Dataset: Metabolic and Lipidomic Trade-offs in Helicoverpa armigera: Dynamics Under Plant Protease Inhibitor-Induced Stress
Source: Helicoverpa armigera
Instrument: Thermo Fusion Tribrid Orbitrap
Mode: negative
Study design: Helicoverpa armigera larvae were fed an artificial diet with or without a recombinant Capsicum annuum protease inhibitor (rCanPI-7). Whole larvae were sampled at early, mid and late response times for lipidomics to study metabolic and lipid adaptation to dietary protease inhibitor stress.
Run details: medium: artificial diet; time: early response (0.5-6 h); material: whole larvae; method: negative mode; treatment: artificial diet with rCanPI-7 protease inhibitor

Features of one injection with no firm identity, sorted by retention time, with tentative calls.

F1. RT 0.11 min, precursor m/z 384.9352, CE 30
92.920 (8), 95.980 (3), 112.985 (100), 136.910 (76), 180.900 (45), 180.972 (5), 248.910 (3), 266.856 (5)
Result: Likely inorganic or metal-containing ion. (p = 0.80) The spectrum may be mixed.

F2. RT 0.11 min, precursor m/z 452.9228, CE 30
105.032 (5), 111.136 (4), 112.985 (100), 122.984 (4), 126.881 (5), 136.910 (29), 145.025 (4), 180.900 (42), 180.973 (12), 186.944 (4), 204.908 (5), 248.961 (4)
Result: Likely inorganic or metal-containing ion. (p = 0.80)

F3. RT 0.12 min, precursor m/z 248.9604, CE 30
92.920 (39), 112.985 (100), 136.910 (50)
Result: Likely inorganic or metal-containing ion. A better scan would help confirm this. (p = 0.78)

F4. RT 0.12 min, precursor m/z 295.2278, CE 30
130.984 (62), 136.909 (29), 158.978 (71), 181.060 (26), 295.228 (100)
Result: Best ion formula, uncertain: C18H31O3-. Some main peaks are unassigned, so the spectrum may be mixed.

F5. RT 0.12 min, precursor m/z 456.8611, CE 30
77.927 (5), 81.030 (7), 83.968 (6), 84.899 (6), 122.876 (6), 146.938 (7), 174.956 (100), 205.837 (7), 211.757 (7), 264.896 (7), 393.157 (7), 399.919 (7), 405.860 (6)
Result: Likely inorganic or metal-containing ion. (p = 0.80)

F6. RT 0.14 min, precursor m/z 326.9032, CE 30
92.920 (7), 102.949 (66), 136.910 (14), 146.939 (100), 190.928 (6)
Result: Likely inorganic or metal-containing ion. (p = 0.80)

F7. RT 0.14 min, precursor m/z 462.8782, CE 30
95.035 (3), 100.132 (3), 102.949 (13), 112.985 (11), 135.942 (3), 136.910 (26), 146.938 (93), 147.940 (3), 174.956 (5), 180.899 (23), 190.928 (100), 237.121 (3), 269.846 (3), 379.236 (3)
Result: Likely inorganic or metal-containing ion. (p = 0.80)

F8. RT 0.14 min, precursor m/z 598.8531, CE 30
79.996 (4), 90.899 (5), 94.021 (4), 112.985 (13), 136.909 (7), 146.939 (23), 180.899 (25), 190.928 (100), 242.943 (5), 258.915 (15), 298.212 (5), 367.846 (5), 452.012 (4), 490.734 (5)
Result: Likely inorganic or metal-containing ion. (p = 0.80)
